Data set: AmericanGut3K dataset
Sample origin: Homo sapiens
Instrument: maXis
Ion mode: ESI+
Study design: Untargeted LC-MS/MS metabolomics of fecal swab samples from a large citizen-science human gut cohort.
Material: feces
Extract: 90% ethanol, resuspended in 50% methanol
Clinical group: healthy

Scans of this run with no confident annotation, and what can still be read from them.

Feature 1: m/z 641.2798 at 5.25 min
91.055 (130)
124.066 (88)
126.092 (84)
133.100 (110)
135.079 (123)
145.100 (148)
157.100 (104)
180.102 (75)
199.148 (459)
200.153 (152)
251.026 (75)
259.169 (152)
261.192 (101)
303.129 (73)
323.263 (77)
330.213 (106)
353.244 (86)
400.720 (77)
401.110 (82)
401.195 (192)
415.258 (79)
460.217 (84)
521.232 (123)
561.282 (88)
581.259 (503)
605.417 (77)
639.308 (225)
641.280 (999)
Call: Mass differences fit C2H4O2 to 581.259. Small ions: 157.100 C12H13+, 145.100 C11H13+, 133.100 C10H13+, 91.055 C7H7+. Often a marker: 91.055 (benzyl or tropylium); isomers are possible.

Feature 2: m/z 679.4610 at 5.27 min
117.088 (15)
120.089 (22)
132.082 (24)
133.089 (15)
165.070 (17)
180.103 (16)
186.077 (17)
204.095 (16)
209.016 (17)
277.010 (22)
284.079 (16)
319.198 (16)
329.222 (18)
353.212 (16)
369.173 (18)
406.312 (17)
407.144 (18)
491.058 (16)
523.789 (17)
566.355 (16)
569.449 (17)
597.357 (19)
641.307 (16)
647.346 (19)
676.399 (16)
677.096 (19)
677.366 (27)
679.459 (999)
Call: Tentative composition C33H68NaO12+. This ion alone may not settle the call.

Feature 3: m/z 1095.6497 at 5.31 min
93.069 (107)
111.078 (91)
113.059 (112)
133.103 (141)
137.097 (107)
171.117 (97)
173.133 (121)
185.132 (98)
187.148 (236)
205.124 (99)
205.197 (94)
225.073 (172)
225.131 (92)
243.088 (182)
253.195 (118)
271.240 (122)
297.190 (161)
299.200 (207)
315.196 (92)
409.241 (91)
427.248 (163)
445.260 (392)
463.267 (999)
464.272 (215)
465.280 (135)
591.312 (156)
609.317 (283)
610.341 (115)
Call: Small ions: 171.117 C13H15+, 93.069 C7H9+.

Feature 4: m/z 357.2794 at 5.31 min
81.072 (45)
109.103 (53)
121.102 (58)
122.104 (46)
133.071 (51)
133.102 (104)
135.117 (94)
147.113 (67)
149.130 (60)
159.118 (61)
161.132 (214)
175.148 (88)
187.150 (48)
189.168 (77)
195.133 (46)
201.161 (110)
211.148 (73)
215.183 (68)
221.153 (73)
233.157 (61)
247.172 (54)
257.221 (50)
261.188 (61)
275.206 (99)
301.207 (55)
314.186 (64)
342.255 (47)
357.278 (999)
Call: Ion formula C24H37O2+; adduct and structure open.

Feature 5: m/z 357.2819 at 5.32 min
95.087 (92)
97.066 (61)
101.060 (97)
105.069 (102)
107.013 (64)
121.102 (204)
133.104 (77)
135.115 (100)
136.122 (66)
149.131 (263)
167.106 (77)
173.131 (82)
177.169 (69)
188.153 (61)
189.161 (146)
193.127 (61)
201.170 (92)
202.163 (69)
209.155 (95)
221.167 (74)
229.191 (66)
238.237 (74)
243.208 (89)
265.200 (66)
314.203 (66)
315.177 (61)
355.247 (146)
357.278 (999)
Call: Small ions: 105.069 C8H9+, 101.060 C5H9O2+.

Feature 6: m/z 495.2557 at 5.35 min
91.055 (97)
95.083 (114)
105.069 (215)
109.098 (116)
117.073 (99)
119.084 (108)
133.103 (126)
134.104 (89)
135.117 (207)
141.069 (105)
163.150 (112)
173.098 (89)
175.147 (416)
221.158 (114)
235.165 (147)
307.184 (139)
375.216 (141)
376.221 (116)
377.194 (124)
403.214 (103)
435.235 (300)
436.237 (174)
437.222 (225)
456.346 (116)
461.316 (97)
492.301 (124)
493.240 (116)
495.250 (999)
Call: Mass differences fit C2H4O2 to 435.235. Small ions: 141.069 C11H9+, 135.117 C10H15+, 119.084 C9H11+.

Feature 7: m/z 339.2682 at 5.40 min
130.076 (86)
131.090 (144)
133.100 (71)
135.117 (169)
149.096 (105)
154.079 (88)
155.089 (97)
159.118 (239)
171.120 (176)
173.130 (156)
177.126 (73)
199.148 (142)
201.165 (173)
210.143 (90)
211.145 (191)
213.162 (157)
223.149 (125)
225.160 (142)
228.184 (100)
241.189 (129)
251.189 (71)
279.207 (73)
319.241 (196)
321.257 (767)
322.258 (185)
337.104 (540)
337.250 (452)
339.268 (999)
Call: Ion formula C24H35O+; adduct and structure open.

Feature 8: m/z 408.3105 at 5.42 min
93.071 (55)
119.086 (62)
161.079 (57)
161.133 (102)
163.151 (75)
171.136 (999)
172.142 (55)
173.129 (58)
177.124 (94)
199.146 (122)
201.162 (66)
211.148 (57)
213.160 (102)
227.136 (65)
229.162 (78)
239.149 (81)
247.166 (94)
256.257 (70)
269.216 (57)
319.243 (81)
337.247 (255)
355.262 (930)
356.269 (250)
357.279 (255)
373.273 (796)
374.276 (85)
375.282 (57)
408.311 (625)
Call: Ion formula C24H42NO4+; adduct and structure open. Class: Steroids and steroid derivatives.
Peak formulas, by exact mass: 119.086 = C9H11+ | 161.133 = C12H17+ | 211.148 = C16H19+ | 355.262 = C24H35O2+ loss of 2 H2O + NH3 | 356.269 = C24H36O2+• | 373.273 = C24H37O3+ loss of H2O + NH3 | 408.311 = C24H42NO4+ precursor

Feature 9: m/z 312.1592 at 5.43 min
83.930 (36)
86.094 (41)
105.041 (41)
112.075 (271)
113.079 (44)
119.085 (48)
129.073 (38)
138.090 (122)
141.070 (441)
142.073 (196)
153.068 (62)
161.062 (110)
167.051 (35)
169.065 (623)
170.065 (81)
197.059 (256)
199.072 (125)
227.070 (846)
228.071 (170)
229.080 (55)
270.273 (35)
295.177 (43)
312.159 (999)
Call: Tentatively Piperettine, O=C(C=CC=CC=Cc1ccc2c(c1)OCO2)N1CCCCC1 (C19H21NO3, [M+H]+). Class: Benzodioxoles. A better scan would help confirm this.
Peak formulas, by exact mass: 112.075 = C6H10NO+ | 119.085 = C9H11+ | 138.090 = C8H12NO+ | 141.070 = C11H9+ | 169.065 = C12H9O+ | 197.059 = C13H9O2+ | 227.070 = C14H11O3+ loss of C5H11N | 312.159 = C19H22NO3+ precursor
Chance of each structure for C19H21NO3 [M+H]+: Piperettine, O=C(C=CC=CC=Cc1ccc2c(c1)OCO2)N1CCCCC1, p=61% | none of these, p=39%

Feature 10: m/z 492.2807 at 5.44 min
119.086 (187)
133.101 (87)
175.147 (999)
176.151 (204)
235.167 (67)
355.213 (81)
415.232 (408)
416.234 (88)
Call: C23H42NO10+; most likely C23H38O10 as [M+NH4]+. No structure assigned. Class: Carboxylic acids and derivatives.
Peak formulas, by exact mass: 119.086 = C9H11+ | 133.101 = C10H13+ | 175.147 = C13H19+ | 415.232 = C21H35O8+ loss of C2H7NO2
Chance of each structure for C23H38O10 [M+NH4]+: (4,6,7,9-tetraacetyloxy-5-propyldecan-2-yl) acetate, CCCC(C(CC(C)OC(C)=O)OC(C)=O)C(OC(C)=O)C(CC(C)OC(C)=O)OC(C)=O, p=9% | CCCC(CC(CC(CC(CC(C)OC(C)=O)OC(C)=O)OC(C)=O)OC(C)=O)OC(C)=O (in silico), p=5% | none of these, p=86%

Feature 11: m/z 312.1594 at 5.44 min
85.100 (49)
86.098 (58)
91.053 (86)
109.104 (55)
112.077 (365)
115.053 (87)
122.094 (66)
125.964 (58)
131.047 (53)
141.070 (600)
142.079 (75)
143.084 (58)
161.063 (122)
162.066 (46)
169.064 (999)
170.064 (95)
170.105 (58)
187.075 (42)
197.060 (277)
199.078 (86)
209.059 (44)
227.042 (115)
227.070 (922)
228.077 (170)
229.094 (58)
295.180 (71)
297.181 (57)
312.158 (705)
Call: Ion formula C19H22NO3+; adduct and structure open. Class: Benzodioxoles. A better scan would help confirm this.
Peak formulas, by exact mass: 85.100 = C6H13+ | 91.053 = C7H7+ | 141.070 = C11H9+ | 143.084 = C11H11+ | 169.064 = C12H9O+ | 187.075 = C12H11O2+ | 209.059 = C14H9O2+ | 227.070 = C14H11O3+ loss of C5H11N | 228.077 = C14H12O3+• | 312.158 = C19H22NO3+ precursor

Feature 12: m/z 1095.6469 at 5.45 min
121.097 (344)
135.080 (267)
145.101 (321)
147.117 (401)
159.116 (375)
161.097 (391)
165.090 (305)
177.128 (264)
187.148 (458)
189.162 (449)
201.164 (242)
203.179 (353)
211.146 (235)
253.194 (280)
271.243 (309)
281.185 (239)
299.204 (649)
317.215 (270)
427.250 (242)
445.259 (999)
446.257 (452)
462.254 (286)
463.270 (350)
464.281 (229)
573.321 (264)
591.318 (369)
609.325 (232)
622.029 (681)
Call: Tentative composition C62H92N2NaO13+. This ion alone may not settle the call.
Peak formulas, by exact mass: 121.097 = C4H13N2O2+ | 135.080 = C9H11O+ | 145.101 = C11H13+ | 147.117 = C11H15+ | 159.116 = C12H15+ | 161.097 = C11H13O+ | 165.090 = C10H13O2+ | 177.128 = C12H17O+ | 187.148 = C14H19+ | 201.164 = C15H21+ | 203.179 = C15H23+ | 253.194 = C19H25+ | 281.185 = C15H25N2O3+ | 427.250 = C29H33NO2+• | 446.257 = C18H40NO11+ | 462.254 = C18H40NO12+ | 464.281 = C20H43NNaO9+

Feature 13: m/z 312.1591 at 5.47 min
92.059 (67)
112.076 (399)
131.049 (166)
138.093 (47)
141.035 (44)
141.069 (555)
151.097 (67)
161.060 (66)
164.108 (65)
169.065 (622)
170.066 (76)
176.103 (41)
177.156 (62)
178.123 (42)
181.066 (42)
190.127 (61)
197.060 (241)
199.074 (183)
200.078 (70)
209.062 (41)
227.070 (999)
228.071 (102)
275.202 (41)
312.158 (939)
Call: Tentatively Piperettine, O=C(C=CC=CC=Cc1ccc2c(c1)OCO2)N1CCCCC1 (C19H21NO3, [M+H]+). Class: Benzodioxoles.
Peak formulas, by exact mass: 112.076 = C6H10NO+ | 131.049 = C9H7O+ | 141.069 = C11H9+ | 161.060 = C10H9O2+ | 169.065 = C12H9O+ | 178.123 = C11H16NO+ | 197.060 = C13H9O2+ | 199.074 = C13H11O2+ | 227.070 = C14H11O3+ loss of C5H11N | 312.158 = C19H22NO3+ precursor
Chance of each structure for C19H21NO3 [M+H]+: Piperettine, O=C(C=CC=CC=Cc1ccc2c(c1)OCO2)N1CCCCC1, p=69% | none of these, p=31%

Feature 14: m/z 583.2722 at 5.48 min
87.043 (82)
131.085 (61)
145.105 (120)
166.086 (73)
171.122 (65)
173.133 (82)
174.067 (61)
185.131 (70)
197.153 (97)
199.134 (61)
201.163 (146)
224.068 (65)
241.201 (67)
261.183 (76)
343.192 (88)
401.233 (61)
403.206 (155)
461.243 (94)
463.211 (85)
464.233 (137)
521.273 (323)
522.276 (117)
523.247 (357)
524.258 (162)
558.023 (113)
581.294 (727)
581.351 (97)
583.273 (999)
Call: Tentative composition C27H44NaO12+. A better scan would help confirm this.

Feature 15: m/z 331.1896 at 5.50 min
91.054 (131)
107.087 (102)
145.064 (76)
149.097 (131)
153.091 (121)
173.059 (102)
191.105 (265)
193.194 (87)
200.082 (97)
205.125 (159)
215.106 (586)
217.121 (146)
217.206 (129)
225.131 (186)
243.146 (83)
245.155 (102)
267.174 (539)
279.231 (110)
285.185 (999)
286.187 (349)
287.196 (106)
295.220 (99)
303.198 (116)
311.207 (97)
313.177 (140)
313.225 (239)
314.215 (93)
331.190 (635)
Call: Tentatively Carnosol, CC(C)c1cc2c(c(O)c1O)C13CCCC(C)(C)C1CC2OC3=O (C20H26O4, [M+H]+). Class: Prenol lipids.
Peak formulas, by exact mass: 91.054 = C7H7+ | 145.064 = C10H9O+ | 153.091 = C9H13O2+ | 173.059 = C11H9O2+ | 215.106 = C14H15O2+ | 217.121 = C14H17O2+ | 267.174 = C19H23O+ loss of CH2O2 + H2O | 285.185 = C19H25O2+ loss of CH2O2 | 313.177 = C20H25O3+ loss of H2O | 331.190 = C20H27O4+ precursor
Chance of each structure for C20H26O4 [M+H]+: Carnosol, CC(C)c1cc2c(c(O)c1O)C13CCCC(C)(C)C1CC2OC3=O, p=58% | none of these, p=42%

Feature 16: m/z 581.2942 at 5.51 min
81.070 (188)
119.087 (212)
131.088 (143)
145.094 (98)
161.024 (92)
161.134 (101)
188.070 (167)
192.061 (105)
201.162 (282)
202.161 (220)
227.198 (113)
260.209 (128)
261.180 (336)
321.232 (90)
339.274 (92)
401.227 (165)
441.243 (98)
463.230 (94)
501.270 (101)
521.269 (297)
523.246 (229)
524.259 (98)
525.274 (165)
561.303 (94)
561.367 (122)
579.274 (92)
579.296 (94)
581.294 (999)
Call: Tentative composition C28H46NaO11+. A better scan would help confirm this.

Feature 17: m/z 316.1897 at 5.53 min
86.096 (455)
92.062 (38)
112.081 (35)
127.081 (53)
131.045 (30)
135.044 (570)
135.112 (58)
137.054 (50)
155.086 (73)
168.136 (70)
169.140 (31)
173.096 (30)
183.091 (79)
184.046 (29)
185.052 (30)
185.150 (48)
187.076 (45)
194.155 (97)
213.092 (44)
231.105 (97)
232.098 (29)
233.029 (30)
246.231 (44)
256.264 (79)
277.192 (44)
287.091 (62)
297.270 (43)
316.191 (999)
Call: [M+H]+ of C19H25NO3; a weak lead is piperettine, O=C(CCCCC=Cc1ccc2c(c1)OCO2)N1CCCCC1 or something close to it. Class: Benzodioxoles.
Peak formulas, by exact mass: 86.096 = C5H12N+ | 135.044 = C8H7O2+ | 155.086 = C12H11+ | 173.096 = C12H13O+ | 316.191 = C19H26NO3+ precursor
Chance of each structure for C19H25NO3 [M+H]+: piperettine, O=C(CCCCC=Cc1ccc2c(c1)OCO2)N1CCCCC1, p=40% | none of these, p=60%

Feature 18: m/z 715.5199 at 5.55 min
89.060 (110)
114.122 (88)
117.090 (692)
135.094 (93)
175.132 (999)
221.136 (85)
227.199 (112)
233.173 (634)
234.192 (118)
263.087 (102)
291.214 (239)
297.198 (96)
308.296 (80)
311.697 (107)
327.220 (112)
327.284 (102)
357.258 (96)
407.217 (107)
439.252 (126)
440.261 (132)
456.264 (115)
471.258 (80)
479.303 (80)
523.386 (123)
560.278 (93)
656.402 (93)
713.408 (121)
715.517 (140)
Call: Ion formula C36H75O13+; adduct and structure open. A better scan would help confirm this.

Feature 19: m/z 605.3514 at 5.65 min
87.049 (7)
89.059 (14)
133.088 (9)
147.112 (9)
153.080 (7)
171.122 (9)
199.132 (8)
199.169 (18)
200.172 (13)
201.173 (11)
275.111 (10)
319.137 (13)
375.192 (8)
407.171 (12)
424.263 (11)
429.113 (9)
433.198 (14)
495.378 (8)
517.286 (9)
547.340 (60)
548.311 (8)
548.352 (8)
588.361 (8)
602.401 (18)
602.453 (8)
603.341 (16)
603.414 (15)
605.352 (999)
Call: Ion formula C28H54NaO12+; adduct and structure open. A better scan would help confirm this.
